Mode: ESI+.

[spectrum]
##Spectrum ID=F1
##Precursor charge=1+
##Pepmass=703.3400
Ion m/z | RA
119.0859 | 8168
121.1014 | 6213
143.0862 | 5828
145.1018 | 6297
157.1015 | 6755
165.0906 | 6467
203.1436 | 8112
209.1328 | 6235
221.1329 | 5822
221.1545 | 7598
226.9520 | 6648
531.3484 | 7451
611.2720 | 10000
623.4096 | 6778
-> Low-mass fragments fit 157.1015 C12H13+, 145.1018 C11H13+, 143.0862 C11H11+, 121.1014 C9H13+, 119.0859 C9H11+. Formula: undetermined. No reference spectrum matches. RT = 12.4 min

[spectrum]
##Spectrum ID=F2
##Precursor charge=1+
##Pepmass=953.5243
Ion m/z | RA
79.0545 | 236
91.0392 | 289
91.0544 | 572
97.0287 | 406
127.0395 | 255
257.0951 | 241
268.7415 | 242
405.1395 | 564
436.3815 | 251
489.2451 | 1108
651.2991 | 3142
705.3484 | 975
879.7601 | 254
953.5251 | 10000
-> Low-mass fragments fit 127.0395 C6H7O3+, 97.0287 C5H5O2+, 91.0544 C7H7+, 91.0392 C3H7O3+, 79.0545 C6H7+. Formula: undetermined. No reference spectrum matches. RT = 11.2 min

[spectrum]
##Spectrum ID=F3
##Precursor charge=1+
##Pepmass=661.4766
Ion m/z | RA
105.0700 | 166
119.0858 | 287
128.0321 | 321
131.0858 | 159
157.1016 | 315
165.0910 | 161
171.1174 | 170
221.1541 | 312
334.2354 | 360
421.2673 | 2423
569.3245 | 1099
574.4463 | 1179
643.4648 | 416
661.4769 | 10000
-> Tentative composition C36H66N2NaO7+. A better scan would help confirm this. Estimated probability 0.73. RT = 13.1 min.
Assigned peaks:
- 661.4769 C36H66N2NaO7+ (precursor)
- 643.4648 C36H64N2NaO6+ (loss of H2O)
- 421.2673 C21H38N2NaO5+
- 334.2354 C18H33NNaO3+
- 221.1541 C14H21O2+
- 171.1174 C13H15+
- 165.0910 C10H13O2+
- 157.1016 C12H13+
- 131.0858 C10H11+
- 128.0321 C3H7NNaO3+
- 119.0858 C9H11+
- 105.0700 C8H9+
Chance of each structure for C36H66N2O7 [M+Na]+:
- CC(C)CCCCCCCC=CCCC(=O)OC(CCCCCCCCCCC(C)C)CC(=O)NCC(=O)NC(CO)C(=O)O (33%)
- CCCCCC=CCCCCCCCC(=O)OC(CCCCCCCC)CCCCCCC(=O)NCC(=O)NC(CO)C(=O)O (8%)
- none of these (59%)

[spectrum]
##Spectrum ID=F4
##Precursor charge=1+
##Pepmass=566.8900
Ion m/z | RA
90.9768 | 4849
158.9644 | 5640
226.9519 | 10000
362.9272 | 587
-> Likely inorganic or metal-containing ion. Estimated probability 0.80. RT = 11.8 min

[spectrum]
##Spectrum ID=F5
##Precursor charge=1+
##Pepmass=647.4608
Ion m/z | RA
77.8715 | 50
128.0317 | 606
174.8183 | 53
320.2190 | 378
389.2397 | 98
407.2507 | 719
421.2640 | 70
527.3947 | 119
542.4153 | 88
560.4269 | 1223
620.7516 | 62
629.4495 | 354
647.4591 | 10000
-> Ion C35H64N2NaO7+, likely [M+Na]+ of C35H64N2O7; structure open. Estimated probability 0.97. RT = 12.6 min.
Assigned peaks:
- 647.4591 C35H64N2NaO7+ (precursor)
- 629.4495 C35H62N2NaO6+ (loss of H2O)
- 407.2507 C20H36N2NaO5+
- 320.2190 C17H31NNaO3+
- 128.0317 C3H7NNaO3+
Chance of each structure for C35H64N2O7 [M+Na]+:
- CCCCC=CCCCCCCCC(=O)OC(CCCCCCCC)CCCCCCC(=O)NCC(=O)NC(CO)C(=O)O (22%)
- CC(C)CCCCCCCC=CCCC(=O)OC(CCCCCCCCCC(C)C)CC(=O)NCC(=O)NC(CO)C(=O)O (in silico) (9%)
- CCCCCC=CCCCCCCCC(=O)OC(CCCCCCC)CCCCCCC(=O)NCC(=O)NC(CO)C(=O)O (5%)
- none of these (64%)

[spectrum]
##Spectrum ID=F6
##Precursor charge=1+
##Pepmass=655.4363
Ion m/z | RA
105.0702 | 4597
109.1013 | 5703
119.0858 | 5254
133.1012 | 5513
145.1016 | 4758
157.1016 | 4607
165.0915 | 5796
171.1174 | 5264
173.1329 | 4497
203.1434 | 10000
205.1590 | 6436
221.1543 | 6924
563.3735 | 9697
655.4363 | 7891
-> Tentative composition C43H59O5+. Estimated probability 0.58. RT = 11.7 min.
Assigned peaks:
- 655.4363 C43H59O5+ (precursor)
- 563.3735 C36H51O5+ (loss of C7H8)
- 221.1543 C14H21O2+
- 205.1590 C14H21O+
- 203.1434 C14H19O+
- 173.1329 C13H17+
- 171.1174 C13H15+
- 165.0915 C10H13O2+
- 157.1016 C12H13+
- 145.1016 C11H13+
- 133.1012 C10H13+
- 119.0858 C9H11+
- 109.1013 C8H13+
- 105.0702 C8H9+

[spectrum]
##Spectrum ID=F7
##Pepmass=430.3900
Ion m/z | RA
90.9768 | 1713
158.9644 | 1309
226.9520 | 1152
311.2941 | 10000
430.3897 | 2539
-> [M]+ of C25H52NO4; a weak lead is bis(2-hydroxyethyl)-methyl-(2-octadecanoyloxyethyl)azanium, CCCCCCCCCCCCCCCCCC(=O)OCC[N+](C)(CCO)CCO or something close to it. A better scan would help confirm this. Estimated probability 0.55. RT = 12.1 min.
Assigned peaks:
- 430.3897 C25H52NO4+ (precursor)
- 311.2941 C20H39O2+ (loss of C5H13NO2)
Chance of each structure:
- bis(2-hydroxyethyl)-methyl-(2-octadecanoyloxyethyl)azanium, CCCCCCCCCCCCCCCCCC(=O)OCC[N+](C)(CCO)CCO as [M]+ (55%)
- 2-(2-prop-2-enoxyethoxy)ethyl octadecanoate, C=CCOCCOCCOC(=O)CCCCCCCCCCCCCCCCC as [M+NH4]+ (3%)
- 2-[2-[2-(methylamino)ethoxy]ethoxy]ethyl octadecanoate, CCCCCCCCCCCCCCCCCC(=O)OCCOCCOCCNC as [M+H]+ (3%)
- none of these (39%)

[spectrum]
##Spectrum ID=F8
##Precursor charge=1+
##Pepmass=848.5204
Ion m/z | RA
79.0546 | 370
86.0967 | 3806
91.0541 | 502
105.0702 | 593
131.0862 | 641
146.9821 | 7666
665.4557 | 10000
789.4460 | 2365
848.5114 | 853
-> Ion C48H76NNaO8P+, likely [M+Na]+ of C48H76NO8P; structure open. Estimated probability 0.93. RT = 12.0 min.
Assigned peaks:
- 848.5114 C48H76NNaO8P+ (precursor)
- 789.4460 C45H67NaO8P+ (loss of C3H9N)
- 146.9821 C2H5NaO4P+
- 131.0862 C10H11+
- 105.0702 C8H9+
- 91.0541 C7H7+
- 86.0967 C5H12N+

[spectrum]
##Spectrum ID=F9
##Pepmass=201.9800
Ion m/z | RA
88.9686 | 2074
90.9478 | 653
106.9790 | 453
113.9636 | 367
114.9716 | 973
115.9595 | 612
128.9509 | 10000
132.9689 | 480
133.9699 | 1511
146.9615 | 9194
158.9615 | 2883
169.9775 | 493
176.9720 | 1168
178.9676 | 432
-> Likely inorganic or metal-containing ion. Estimated probability 0.80. RT = 13.3 min

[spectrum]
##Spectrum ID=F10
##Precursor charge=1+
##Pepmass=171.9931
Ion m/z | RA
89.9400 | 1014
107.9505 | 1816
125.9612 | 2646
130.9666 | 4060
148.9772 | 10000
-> Likely inorganic or metal-containing ion. Estimated probability 0.80. RT = 13.5 min

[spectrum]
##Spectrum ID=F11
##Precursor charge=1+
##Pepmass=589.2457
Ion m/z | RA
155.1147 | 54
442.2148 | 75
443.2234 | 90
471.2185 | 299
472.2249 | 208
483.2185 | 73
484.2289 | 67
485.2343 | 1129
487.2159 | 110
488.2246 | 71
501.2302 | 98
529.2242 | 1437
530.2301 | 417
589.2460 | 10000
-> Tentative composition C35H33N4O5+. Estimated probability 0.54. RT = 11.3 min.
Assigned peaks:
- 589.2460 C35H33N4O5+ (precursor)
- 529.2242 C33H29N4O3+ (loss of C2H4O2)
- 501.2302 C32H29N4O2+ (loss of C3H4O3)
- 488.2246 C33H30NO3+ (loss of C2H3N3O2)
- 484.2289 C34H30NO2+ (loss of CH3N3O3)
Chance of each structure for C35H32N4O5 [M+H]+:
- C=CC1=C(C)c2cc3[nH]c(c(C=CC(=O)O)c3C)c3c4nc(cc5[nH]c(cc1n2)c(C)c5CC)C(C)=C4C(=O)C3C(=O)OC (27%)
- none of these (73%)

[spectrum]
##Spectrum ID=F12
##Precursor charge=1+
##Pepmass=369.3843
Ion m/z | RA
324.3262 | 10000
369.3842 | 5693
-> [M+H]+ of C23H48N2O; a weak lead is Stearamidopropyl dimethylamine, CCCCCCCCCCCCCCCCCC(=O)NCCCN(C)C or something close to it. Estimated probability 0.68. RT = 11.7 min.
Assigned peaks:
- 369.3842 C23H49N2O+ (precursor)
- 324.3262 C21H42NO+ (loss of C2H7N)
Chance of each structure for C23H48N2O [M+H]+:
- Stearamidopropyl dimethylamine, CCCCCCCCCCCCCCCCCC(=O)NCCCN(C)C (68%)
- none of these (32%)

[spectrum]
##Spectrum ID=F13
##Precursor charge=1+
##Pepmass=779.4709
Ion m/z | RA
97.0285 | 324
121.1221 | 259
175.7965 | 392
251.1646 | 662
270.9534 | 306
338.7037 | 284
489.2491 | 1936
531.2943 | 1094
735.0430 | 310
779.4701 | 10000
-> Tentative composition C44H68NaO10+. Estimated probability 0.68. RT = 11.6 min.
Assigned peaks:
- 779.4701 C44H68NaO10+ (precursor)
- 489.2491 C27H37O8+
- 251.1646 C15H23O3+
- 97.0285 C5H5O2+

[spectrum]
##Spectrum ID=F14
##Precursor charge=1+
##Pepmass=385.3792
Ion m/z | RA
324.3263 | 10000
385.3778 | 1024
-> Ion C23H49N2O2+, likely [M+H]+ of C23H48N2O2; structure open. Estimated probability 0.71. RT = 11.6 min.
Assigned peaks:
- 385.3778 C23H49N2O2+ (precursor)
- 324.3263 C21H42NO+ (loss of C2H7NO)
Chance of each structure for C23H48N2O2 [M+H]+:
- N,N-dimethyl-3-(octadecanoylamino)propan-1-amine oxide, CCCCCCCCCCCCCCCCCC(=O)NCCC[N+](C)(C)[O-] (37%)
- N-[2-(2-hydroxyethylamino)ethyl]nonadecanamide, CCCCCCCCCCCCCCCCCCC(=O)NCCNCCO (6%)
- none of these (57%)

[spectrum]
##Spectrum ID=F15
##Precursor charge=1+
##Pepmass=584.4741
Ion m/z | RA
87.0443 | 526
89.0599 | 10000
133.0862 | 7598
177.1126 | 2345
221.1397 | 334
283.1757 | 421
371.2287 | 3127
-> [M+NH4]+ of C30H62O9; a weak lead is CCCCCCCCCCCCCCOCCOCCOCCOCCOCCOCCOCCOCCO or something close to it. Class: Organooxygen compounds. Estimated probability 0.60. RT = 11.2 min.
Assigned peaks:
- 371.2287 C16H35O9+
- 283.1757 C12H27O7+
- 177.1126 C8H17O4+
- 133.0862 C6H13O3+
- 89.0599 C4H9O2+
- 87.0443 C4H7O2+
Chance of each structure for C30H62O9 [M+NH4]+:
- CCCCCCCCCCCCCCOCCOCCOCCOCCOCCOCCOCCOCCO (60%)
- none of these (40%)

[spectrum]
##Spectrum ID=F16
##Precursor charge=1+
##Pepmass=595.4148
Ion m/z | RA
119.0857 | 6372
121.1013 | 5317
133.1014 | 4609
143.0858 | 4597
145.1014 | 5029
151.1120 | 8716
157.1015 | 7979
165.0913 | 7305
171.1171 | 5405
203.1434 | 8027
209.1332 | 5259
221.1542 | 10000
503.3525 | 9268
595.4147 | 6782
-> Formula candidates: C41H55O3+ (100% of fragment height); C33H59N2O5S+ (100% of fragment height). The first would be C41H54O3 as [M+H]+. If C41H55O3+: fragments: 503.3525 C34H47O3+, 221.1542 C14H21O2+, 209.1332 C16H17+, 203.1434 C14H19O+, 171.1171 C13H15+, 165.0913 C10H13O2+, 157.1015 C12H13+, 151.1120 C10H15O+, 145.1014 C11H13+, 143.0858 C11H11+, 133.1014 C10H13+, 121.1013 C9H13+, 119.0857 C9H11+. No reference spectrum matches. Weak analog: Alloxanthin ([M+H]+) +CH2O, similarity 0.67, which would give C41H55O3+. RT = 12.3 min

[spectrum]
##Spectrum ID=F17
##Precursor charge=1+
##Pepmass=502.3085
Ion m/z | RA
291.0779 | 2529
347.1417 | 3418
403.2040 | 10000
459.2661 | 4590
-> Formula candidates: C29H45NO4P+ (89% of fragment height). The first would be C29H44NO4P as [M+H]+. If C29H45NO4P+: fragments: 459.2661 C27H40O4P+, 403.2040 C23H32O4P+, 347.1417 C19H24O4P+, 291.0779 C15H16O4P+. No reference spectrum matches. RT = 11.3 min

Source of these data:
Species: Pseudo-nitzschia multiseries
Mass spectrometer: Q-Exactive
Preparation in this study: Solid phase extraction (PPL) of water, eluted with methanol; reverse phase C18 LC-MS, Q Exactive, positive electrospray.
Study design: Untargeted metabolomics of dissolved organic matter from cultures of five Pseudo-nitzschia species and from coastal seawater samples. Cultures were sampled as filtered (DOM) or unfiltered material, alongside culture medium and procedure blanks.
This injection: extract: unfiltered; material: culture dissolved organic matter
Data set: Pseudonitzschia Metabolomes
Accession: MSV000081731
